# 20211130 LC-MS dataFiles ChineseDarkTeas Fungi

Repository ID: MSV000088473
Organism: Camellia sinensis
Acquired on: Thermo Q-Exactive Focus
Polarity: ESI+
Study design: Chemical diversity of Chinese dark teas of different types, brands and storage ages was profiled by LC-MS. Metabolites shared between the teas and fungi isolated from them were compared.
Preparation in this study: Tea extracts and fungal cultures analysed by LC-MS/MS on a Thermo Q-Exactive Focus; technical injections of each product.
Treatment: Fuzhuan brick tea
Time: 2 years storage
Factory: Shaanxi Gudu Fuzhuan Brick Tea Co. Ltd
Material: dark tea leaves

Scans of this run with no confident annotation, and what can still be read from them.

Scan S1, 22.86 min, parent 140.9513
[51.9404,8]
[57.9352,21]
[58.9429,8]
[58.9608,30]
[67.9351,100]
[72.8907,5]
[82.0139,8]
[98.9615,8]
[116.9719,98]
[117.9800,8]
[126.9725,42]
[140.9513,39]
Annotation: Reads as inorganic or metal-containing ion. Estimated probability 0.80.

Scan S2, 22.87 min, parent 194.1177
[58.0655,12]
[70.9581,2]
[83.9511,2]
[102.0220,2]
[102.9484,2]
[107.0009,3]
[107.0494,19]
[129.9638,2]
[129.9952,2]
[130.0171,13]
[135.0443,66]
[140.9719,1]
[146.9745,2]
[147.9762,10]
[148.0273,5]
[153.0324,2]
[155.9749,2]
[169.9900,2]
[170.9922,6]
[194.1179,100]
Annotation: Ion C11H16NO2+, likely [M+H]+ of C11H15NO2; structure open. This scan alone may not settle the call. Estimated probability 0.89.
Peak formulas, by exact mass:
  m/z 58.0655 C3H8N+
  m/z 107.0494 C7H7O+ loss of C4H9NO
  m/z 135.0443 C8H7O2+ loss of C3H9N
  m/z 194.1179 C11H16NO2+ precursor

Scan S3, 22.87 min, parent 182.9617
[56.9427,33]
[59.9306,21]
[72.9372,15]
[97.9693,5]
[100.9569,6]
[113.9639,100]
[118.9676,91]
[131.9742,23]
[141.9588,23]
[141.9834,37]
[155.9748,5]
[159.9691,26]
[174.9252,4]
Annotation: Reads as inorganic or metal-containing ion. Estimated probability 0.80.
